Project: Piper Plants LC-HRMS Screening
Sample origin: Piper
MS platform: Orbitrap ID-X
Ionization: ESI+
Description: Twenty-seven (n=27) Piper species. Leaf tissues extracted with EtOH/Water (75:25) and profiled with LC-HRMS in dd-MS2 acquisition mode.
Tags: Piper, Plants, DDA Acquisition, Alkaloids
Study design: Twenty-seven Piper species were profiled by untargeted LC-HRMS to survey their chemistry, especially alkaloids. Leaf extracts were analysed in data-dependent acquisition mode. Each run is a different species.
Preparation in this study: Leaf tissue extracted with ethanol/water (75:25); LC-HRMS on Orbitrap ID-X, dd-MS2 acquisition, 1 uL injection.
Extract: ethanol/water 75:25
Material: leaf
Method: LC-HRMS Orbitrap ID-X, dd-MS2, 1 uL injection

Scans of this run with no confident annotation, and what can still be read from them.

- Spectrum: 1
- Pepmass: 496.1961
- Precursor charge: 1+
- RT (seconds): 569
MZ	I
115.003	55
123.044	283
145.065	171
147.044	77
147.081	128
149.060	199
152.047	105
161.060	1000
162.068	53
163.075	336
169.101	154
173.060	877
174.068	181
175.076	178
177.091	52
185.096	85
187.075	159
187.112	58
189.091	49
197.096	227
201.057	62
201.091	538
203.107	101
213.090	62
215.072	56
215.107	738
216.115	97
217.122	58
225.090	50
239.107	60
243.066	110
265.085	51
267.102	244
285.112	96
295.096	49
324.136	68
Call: By mass alone: 169.101 C13H13+, 123.044 C7H7O2+, 115.003 C4H3O4+.

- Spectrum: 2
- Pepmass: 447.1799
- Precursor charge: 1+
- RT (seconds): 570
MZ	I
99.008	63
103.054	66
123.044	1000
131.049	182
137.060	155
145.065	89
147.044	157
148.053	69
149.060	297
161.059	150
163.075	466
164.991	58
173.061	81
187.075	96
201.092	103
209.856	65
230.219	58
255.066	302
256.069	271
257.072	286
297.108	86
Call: Tentative composition C27H27O6+.
Structure candidates for C27H26O6 [M+H]+, most likely first: C=CCc1ccc2c(c1)OC(c1ccc(O)c(O)c1)C(Cc1cc(O)c(O)cc1CC=C)O2, p=0.17 | none of these, p=0.83
Peaks: 255.066 C15H11O4+ (loss of C12H16O2) | 201.092 C13H13O2+ | 187.075 C12H11O2+ | 163.075 C10H11O2+ | 161.059 C10H9O2+ | 149.060 C9H9O2+ | 147.044 C9H7O2+ | 145.065 C10H9O+ | 137.060 C8H9O2+ | 131.049 C9H7O+ | 123.044 C7H7O2+ | 103.054 C8H7+ | 99.008 C4H3O3+

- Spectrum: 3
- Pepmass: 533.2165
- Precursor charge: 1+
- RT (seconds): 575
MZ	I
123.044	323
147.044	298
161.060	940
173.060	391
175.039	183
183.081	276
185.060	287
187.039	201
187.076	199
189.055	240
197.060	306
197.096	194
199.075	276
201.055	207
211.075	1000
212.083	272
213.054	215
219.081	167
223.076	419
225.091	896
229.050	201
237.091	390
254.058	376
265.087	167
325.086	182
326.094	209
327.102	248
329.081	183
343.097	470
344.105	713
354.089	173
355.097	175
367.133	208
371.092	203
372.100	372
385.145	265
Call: Tentative formulas, best first: C31H33O8+ 0.67. Assuming C31H33O8+: assigned ions: 371.092 C23H15O5+, 367.133 C25H19O3+, 355.097 C23H15O4+, 343.097 C22H15O4+, 329.081 C21H13O4+, 327.102 C22H15O3+, 325.086 C22H13O3+, 237.091 C16H13O2+, 229.050 C13H9O4+, 225.091 C15H13O2+, 223.076 C15H11O2+, 219.081 C16H11O+, 213.054 C13H9O3+, 211.075 C14H11O2+, 201.055 C12H9O3+, 199.075 C13H11O2+, 197.096 C14H13O+, 197.060 C13H9O2+, 189.055 C11H9O3+, 187.076 C12H11O2+, 187.039 C11H7O3+, 185.060 C12H9O2+, 183.081 C13H11O+, 175.039 C10H7O3+, 173.060 C11H9O2+, 161.060 C10H9O2+, 147.044 C9H7O2+, 123.044 C7H7O2+.

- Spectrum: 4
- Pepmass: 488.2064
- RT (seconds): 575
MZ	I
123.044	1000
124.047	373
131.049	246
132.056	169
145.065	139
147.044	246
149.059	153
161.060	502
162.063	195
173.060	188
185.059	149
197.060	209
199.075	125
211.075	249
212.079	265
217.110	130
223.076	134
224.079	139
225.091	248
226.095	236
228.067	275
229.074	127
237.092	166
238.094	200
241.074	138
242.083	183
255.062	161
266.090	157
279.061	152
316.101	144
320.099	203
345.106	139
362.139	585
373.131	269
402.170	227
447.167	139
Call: Tentative composition C29H30NO6+. This scan alone may not settle the call.
Peaks: 447.167 C26H25NO6+• | 402.170 C25H24NO4+ (loss of C4H6O2) | 373.131 C23H19NO4+• | 362.139 C22H20NO4+ (loss of C7H10O2) | 237.092 C16H13O2+ | 229.074 C13H11NO3+• | 225.091 C15H13O2+ | 223.076 C15H11O2+ | 217.110 C13H15NO2+• | 211.075 C14H11O2+ | 199.075 C13H11O2+ | 197.060 C13H9O2+ | 185.059 C12H9O2+ | 173.060 C11H9O2+ | 161.060 C10H9O2+ | 149.059 C9H9O2+ | 147.044 C9H7O2+ | 145.065 C10H9O+ | 132.056 C9H8O+• | 131.049 C9H7O+ | 123.044 C7H7O2+

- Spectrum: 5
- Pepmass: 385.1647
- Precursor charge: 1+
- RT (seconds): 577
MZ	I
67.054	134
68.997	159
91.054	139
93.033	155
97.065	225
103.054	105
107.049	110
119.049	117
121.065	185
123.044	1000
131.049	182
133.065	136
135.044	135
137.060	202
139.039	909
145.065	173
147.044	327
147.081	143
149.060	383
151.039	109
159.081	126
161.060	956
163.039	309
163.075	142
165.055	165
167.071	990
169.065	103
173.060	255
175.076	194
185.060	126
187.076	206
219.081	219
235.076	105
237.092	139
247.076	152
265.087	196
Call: Tentative composition C22H25O6+. This scan alone may not settle the call.
Peaks: 265.087 C17H13O3+ (loss of C5H12O3) | 235.076 C16H11O2+ (loss of C6H14O4) | 187.076 C12H11O2+ (loss of C10H14O4) | 185.060 C12H9O2+ | 175.076 C11H11O2+ | 173.060 C11H9O2+ | 169.065 C12H9O+ | 167.071 C9H11O3+ | 165.055 C9H9O3+ | 163.075 C10H11O2+ | 163.039 C9H7O3+ | 161.060 C10H9O2+ | 159.081 C11H11O+ | 151.039 C8H7O3+ | 149.060 C9H9O2+ | 147.081 C10H11O+ | 147.044 C9H7O2+ | 145.065 C10H9O+ | 139.039 C7H7O3+ | 137.060 C8H9O2+ | 135.044 C8H7O2+ | 133.065 C9H9O+ | 131.049 C9H7O+ | 123.044 C7H7O2+ | 121.065 C8H9O+ | 119.049 C8H7O+ | 107.049 C7H7O+ | 103.054 C8H7+ | 97.065 C6H9O+ | 93.033 C6H5O+ | 91.054 C7H7+ | 68.997 C3HO2+ | 67.054 C5H7+

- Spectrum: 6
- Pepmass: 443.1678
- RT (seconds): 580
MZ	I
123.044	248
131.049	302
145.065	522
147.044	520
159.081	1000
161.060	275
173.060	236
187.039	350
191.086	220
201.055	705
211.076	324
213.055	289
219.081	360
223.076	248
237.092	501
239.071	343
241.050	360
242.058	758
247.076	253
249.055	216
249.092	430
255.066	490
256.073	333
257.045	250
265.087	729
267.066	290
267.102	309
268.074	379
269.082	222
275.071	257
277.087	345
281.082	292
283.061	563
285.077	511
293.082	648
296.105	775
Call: Tentative composition C22H28NaO8+. This scan alone may not settle the call.
Peaks: 269.082 C16H13O4+ (loss of C6H15NaO4) | 267.102 C17H15O3+ (loss of C5H13NaO5) | 257.045 C14H9O5+ (loss of C8H19NaO3) | 256.073 C15H12O4+• | 255.066 C15H11O4+ (loss of C7H17NaO4) | 242.058 C14H10O4+• | 241.050 C14H9O4+ | 239.071 C15H11O3+ | 237.092 C16H13O2+ | 223.076 C15H11O2+ | 219.081 C16H11O+ | 213.055 C13H9O3+ | 211.076 C14H11O2+ | 201.055 C12H9O3+ | 191.086 C15H11+ | 187.039 C11H7O3+ | 173.060 C11H9O2+ | 161.060 C10H9O2+ | 159.081 C11H11O+ | 147.044 C9H7O2+ | 145.065 C10H9O+ | 131.049 C9H7O+ | 123.044 C7H7O2+

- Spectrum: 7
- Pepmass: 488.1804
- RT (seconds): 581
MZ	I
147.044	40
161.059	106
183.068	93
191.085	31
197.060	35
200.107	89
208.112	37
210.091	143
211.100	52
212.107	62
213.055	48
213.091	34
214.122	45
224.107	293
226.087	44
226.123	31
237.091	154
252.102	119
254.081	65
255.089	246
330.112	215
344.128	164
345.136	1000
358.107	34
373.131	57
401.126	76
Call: Tentative formulas, best first: C18H34NO12S+ 0.11.

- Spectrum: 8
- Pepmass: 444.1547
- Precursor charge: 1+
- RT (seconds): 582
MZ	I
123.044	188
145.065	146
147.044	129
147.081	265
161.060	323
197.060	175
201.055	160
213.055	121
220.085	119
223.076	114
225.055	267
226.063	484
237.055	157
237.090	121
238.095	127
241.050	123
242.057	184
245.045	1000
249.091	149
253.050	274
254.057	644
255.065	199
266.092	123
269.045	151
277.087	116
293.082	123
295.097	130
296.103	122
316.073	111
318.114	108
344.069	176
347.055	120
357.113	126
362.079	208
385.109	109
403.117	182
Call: By mass alone: 123.044 C7H7O2+.

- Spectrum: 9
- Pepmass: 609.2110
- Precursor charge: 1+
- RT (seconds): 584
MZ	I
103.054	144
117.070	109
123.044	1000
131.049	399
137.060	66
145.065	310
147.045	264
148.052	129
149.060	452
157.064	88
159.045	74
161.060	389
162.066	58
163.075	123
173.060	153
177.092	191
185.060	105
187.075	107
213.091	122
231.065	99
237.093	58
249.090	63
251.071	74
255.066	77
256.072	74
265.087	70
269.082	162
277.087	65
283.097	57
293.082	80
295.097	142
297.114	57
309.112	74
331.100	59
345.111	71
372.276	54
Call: By mass alone: 123.044 C7H7O2+, 117.070 C9H9+, 103.054 C8H7+.

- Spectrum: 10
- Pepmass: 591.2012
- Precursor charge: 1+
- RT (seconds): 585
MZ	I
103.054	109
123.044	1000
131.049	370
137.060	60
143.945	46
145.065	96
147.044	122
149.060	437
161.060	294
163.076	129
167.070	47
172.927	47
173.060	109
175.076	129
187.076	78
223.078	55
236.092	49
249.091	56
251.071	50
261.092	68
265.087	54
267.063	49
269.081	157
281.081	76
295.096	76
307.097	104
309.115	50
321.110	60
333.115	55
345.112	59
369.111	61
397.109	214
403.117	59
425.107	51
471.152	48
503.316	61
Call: By mass alone: 137.060 C8H9O2+, 123.044 C7H7O2+, 103.054 C8H7+.

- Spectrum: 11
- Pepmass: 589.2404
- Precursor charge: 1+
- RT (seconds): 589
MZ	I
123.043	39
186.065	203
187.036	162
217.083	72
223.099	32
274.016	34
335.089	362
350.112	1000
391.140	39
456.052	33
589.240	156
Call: C32H38NaO9+; most likely C32H38O9 as [M+Na]+. No structure assigned.
Peaks: 589.240 precursor | 350.112 C19H19NaO5+• | 335.089 C18H16NaO5+ | 217.083 C11H14NaO3+ | 187.036 C9H8NaO3+ | 186.065 C10H11NaO2+•

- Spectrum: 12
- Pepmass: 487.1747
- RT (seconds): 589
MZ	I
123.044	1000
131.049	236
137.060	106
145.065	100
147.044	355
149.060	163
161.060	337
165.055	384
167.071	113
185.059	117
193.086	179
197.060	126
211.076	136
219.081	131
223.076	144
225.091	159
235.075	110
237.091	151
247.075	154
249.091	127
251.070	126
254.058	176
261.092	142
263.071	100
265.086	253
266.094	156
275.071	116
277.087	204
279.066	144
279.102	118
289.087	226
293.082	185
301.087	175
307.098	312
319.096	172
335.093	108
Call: Reads as calcium adduct ion (CaC17H37NO10S+).

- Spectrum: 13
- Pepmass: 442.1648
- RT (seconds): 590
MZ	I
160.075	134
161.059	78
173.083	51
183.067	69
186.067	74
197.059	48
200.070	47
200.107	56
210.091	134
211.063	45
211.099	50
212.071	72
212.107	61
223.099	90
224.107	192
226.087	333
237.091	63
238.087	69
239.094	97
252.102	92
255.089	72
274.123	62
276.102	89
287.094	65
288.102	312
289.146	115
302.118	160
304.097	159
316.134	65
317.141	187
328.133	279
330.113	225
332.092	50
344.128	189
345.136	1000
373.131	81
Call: Tentative formulas, best first: C27H24NO5+ 0.86. Assuming C27H24NO5+: fragment formulas: 344.128 C22H18NO3+, 332.092 C20H14NO4+, 330.113 C21H16NO3+, 328.133 C22H18NO2+, 316.134 C21H18NO2+, 304.097 C19H14NO3+, 302.118 C20H16NO2+, 288.102 C19H14NO2+, 276.102 C18H14NO2+, 252.102 C16H14NO2+, 237.091 C16H13O2+, 226.087 C14H12NO2+, 224.107 C15H14NO+, 212.107 C14H14NO+, 212.071 C13H10NO2+, 210.091 C14H12NO+, 200.107 C13H14NO+, 200.070 C12H10NO2+, 197.059 C13H9O2+, 161.059 C10H9O2+, 160.075 C10H10NO+.

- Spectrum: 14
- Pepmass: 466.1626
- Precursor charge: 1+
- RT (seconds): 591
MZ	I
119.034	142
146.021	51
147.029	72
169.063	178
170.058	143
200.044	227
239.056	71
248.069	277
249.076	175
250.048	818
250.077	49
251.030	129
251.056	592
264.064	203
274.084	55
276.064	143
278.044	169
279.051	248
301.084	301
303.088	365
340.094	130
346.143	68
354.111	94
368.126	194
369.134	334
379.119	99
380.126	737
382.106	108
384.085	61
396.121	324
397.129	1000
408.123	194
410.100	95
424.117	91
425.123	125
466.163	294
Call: By mass alone: 147.029 C5H7O5+, 119.034 C4H7O4+.

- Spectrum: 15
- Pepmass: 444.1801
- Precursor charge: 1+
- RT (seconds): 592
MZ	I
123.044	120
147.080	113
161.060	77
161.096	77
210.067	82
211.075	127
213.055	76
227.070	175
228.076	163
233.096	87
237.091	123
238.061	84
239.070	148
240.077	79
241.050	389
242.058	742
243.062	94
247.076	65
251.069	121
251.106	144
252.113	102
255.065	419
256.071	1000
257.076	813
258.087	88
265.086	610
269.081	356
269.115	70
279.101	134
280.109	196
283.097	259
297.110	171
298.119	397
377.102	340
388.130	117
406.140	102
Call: Tentative formulas, best first: C19H30N3O7S+ 0.27. By mass alone: 123.044 C7H7O2+.

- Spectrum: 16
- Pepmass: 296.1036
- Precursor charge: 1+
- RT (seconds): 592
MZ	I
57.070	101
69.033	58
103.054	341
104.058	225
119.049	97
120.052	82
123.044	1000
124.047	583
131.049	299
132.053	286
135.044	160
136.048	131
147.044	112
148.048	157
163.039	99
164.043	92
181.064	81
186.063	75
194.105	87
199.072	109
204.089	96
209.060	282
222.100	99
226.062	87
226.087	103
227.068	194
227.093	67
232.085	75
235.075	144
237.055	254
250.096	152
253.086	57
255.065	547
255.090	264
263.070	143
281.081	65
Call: By mass alone: 123.044 C7H7O2+, 103.054 C8H7+, 69.033 C4H5O+, 57.070 C4H9+.
